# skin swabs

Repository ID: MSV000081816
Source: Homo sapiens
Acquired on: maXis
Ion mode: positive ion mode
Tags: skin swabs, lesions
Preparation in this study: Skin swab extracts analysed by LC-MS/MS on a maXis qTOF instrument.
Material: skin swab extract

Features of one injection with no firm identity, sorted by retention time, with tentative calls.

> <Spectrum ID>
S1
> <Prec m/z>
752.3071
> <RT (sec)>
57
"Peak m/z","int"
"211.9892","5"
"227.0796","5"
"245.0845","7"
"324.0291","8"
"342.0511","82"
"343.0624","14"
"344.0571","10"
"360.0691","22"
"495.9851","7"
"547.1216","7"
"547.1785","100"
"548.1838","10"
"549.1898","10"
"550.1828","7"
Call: Tentative formulas, best first: C43H46NO11+ (score 0.24, explains 89%).

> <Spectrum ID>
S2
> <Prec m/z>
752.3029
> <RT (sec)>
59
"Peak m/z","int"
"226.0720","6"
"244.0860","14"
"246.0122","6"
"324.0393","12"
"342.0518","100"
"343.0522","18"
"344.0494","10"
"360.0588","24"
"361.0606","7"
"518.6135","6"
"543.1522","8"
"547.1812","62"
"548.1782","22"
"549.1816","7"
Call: Tentative formulas, best first: C39H50N3O8S2+ (score 0.19, explains 96%).

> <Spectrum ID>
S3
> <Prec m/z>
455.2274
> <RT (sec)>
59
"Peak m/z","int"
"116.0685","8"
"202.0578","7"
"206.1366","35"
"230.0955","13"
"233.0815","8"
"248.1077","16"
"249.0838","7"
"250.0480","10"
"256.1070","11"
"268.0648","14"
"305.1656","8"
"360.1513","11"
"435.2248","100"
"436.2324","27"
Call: Precursor loses HF to 435.2248. By mass alone: 116.0685 C5H10NO2+.

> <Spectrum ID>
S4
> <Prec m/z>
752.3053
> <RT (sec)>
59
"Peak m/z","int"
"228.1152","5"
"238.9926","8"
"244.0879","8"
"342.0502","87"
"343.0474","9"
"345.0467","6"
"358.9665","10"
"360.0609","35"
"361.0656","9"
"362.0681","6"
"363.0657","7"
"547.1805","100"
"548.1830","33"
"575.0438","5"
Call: Tentative formulas, best first: C43H46NO11+ (score 0.11, explains 91%).

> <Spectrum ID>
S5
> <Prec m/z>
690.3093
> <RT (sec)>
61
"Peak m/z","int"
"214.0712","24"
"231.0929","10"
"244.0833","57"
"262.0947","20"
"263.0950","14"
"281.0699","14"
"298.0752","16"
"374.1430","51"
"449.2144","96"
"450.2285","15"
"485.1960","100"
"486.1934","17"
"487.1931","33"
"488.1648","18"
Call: Tentative formulas, best first: C35H48NO13+ (score 0.14, explains 97%).

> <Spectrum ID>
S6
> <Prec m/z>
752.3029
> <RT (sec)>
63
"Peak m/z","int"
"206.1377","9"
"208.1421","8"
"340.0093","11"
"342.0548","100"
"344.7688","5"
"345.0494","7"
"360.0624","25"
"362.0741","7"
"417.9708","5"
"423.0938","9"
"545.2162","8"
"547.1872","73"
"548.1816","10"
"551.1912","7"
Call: Tentative formulas, best first: C39H50N3O8S2+ (score 0.18, explains 94%).

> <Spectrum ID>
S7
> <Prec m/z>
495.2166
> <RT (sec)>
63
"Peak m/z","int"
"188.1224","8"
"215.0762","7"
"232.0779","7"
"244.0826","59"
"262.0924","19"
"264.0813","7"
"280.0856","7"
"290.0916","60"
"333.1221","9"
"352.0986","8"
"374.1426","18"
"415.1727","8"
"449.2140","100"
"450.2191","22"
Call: Tentative formulas, best first: C24H35N2O7S+ (score 0.24, explains 100%). Precursor loses CH2O2 to 449.2140.

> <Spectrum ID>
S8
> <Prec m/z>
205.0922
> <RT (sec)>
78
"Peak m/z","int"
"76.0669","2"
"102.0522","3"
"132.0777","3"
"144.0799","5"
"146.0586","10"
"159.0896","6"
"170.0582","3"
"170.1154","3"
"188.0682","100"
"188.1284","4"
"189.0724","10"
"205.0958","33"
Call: Tentative formulas, best first: C9H14N2NaO2+ (score 0.09, explains 57%).

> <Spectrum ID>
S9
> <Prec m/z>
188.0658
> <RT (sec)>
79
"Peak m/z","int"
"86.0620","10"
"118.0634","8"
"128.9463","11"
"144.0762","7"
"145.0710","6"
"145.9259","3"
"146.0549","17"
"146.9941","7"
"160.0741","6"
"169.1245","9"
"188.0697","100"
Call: Best ion formula, uncertain: C9H11NNaO2+. A better scan would help confirm this.

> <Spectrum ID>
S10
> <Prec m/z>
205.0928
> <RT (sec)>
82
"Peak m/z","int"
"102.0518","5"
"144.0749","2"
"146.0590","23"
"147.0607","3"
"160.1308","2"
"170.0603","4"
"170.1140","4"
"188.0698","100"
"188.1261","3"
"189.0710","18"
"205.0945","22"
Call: Best ion formula, uncertain: C9H14N2NaO2+. This ion alone may not settle the call. (p = 0.53).
Fragment ions: 188.0698: C9H11NNaO2+ (loss of NH3) | 205.0945: C9H14N2NaO2+ (precursor)

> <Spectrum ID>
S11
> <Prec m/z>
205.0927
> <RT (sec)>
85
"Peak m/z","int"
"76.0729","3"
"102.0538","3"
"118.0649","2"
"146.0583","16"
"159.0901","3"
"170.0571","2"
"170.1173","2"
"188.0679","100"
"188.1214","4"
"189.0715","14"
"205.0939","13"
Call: Tentative formulas, best first: C9H14N2NaO2+ (score 0.08, explains 66%).

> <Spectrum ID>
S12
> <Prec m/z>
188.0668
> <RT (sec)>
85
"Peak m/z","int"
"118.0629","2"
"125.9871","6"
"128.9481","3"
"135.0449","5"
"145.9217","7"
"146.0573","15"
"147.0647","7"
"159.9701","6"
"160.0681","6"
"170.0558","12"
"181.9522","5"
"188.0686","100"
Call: Best ion formula, uncertain: C9H11NNaO2+. A better scan would help confirm this. (p = 0.76).
Fragment ions: 118.0629: C6H9NNa+ (loss of C3H2O2) | 135.0449: C8H7O2+ (loss of CH4NNa) | 146.0573: C7H9NNaO+ (loss of C2H2O) | 170.0558: C9H9NNaO+ (loss of H2O) | 188.0686: C9H11NNaO2+ (precursor)

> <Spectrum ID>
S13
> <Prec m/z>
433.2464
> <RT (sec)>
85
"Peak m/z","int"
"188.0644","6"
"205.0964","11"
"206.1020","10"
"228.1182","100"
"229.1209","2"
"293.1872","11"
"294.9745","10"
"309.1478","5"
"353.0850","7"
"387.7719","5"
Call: [2M+Na]+ of C9H19NO4; best candidate, uncertain: Dexpanthenol, CC(C)(CO)C(O)C(=O)NCCCO. This ion alone may not settle the call. (p = 0.51).
Fragment ions: 206.1020: C8H16NO5+ | 228.1182: C9H19NNaO4+ | 293.1872: C16H25N2O3+ (loss of C2H13NaO5)

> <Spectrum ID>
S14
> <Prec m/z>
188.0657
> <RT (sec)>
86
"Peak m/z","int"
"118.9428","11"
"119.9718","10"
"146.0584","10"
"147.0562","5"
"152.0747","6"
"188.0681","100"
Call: Best ion formula, uncertain: C9H11NNaO2+. A better scan would help confirm this.

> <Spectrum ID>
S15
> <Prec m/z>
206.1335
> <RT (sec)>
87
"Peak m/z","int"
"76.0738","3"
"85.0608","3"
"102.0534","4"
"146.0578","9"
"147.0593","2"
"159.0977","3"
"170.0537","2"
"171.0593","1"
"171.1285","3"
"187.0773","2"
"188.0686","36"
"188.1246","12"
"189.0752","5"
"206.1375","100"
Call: Not annotated.

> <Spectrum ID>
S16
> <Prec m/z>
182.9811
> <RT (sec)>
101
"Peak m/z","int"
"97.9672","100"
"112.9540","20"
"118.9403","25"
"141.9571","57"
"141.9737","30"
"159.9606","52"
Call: Likely inorganic or metal-containing ion. A better scan would help confirm this. (p = 0.75)

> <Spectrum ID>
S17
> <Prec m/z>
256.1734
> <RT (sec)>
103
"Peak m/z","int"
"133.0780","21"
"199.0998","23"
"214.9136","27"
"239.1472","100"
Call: [M+NH4]+ of C10H22O6, probably pentaethylene glycol, OCCOCCOCCOCCOCCO. A better scan would help confirm this. (p = 0.78).
Fragment ions: 239.1472: C10H23O6+ (loss of NH3)
Candidates for C10H22O6 [M+NH4]+, with the chance of each: pentaethylene glycol, OCCOCCOCCOCCOCCO (78%) | other (22%)

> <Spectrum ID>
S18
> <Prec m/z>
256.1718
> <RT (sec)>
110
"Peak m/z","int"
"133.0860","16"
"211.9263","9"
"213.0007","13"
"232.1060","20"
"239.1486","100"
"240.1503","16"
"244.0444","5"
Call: Tentative formulas, best first: C14H26NOS+ (score 0.19, explains 32%).

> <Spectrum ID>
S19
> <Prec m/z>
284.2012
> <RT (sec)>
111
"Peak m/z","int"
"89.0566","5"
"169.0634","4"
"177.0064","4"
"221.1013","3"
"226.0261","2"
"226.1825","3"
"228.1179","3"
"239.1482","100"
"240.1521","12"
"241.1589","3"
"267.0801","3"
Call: Tentative formulas, best first: C16H30NOS+ (score 0.28, explains 47%).

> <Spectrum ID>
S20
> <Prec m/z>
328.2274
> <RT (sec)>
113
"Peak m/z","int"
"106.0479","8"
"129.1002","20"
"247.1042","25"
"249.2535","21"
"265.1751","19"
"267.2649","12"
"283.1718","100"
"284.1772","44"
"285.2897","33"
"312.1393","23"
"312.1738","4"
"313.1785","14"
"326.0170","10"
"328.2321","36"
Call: Precursor loses C2H7N to 283.1718. By mass alone: 106.0479 C3H8NO3+.

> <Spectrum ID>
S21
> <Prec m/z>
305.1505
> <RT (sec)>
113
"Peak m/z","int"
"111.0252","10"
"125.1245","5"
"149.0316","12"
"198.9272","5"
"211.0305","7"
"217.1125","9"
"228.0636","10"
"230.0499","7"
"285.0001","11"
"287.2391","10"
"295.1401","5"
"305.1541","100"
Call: Best ion formula, uncertain: C19H22NaO2+. This ion alone may not settle the call.

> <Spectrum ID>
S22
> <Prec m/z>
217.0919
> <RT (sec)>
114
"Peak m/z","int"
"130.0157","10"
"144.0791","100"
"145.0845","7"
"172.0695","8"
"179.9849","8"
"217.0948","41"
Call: Best ion formula, uncertain: C10H14N2NaO2+. A better scan would help confirm this. (p = 0.56)

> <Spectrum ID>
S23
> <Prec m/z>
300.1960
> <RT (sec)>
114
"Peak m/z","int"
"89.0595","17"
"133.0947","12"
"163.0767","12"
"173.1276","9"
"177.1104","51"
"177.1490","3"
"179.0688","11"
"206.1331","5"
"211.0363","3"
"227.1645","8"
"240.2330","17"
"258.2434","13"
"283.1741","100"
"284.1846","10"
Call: Best ion formula, uncertain: C19H26NO2+. A better scan would help confirm this. Much of the strong signal is not assigned to this ion.

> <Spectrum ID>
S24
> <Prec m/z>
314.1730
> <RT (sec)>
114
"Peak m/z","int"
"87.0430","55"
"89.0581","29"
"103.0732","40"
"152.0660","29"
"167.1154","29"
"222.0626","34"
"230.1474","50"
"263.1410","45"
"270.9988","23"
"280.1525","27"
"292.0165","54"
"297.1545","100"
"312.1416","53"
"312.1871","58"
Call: Best ion formula, uncertain: C19H24NO3+. A better scan would help confirm this. Much of the strong signal is not assigned to this ion.

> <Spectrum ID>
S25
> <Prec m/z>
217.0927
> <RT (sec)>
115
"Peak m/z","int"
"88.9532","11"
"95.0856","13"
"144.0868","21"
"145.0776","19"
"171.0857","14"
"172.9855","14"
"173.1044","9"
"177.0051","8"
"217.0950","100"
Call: Best ion formula, uncertain: C10H14N2NaO2+. A better scan would help confirm this.

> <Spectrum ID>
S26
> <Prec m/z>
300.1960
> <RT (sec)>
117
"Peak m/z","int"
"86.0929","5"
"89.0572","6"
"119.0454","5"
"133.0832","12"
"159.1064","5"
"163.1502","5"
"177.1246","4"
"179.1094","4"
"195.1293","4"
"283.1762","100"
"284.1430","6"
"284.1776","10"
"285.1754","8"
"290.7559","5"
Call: Best ion formula, uncertain: C19H26NO2+. Much of the strong signal is not assigned to this ion.

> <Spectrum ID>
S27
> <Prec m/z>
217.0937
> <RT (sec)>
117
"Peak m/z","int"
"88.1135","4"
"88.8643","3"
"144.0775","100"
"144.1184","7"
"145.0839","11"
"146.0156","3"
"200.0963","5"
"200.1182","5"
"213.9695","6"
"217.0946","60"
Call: Best ion formula, uncertain: C10H14N2NaO2+. A better scan would help confirm this. (p = 0.74).
Fragment ions: 144.0775: C8H11NNa+ (loss of C2H3NO2) | 217.0946: C10H14N2NaO2+ (precursor)

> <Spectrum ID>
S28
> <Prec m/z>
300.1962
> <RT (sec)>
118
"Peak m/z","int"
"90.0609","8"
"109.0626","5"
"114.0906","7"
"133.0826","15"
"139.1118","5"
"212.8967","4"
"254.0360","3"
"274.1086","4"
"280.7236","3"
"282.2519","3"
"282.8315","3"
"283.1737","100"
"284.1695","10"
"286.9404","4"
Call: Best ion formula, uncertain: C19H26NO2+. A better scan would help confirm this.

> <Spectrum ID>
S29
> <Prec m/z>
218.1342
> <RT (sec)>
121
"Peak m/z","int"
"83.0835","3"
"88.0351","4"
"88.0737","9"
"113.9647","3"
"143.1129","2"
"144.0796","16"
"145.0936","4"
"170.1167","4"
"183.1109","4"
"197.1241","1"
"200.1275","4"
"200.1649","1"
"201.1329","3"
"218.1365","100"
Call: By mass alone: 88.0737 C4H10NO+, 83.0835 C6H11+.
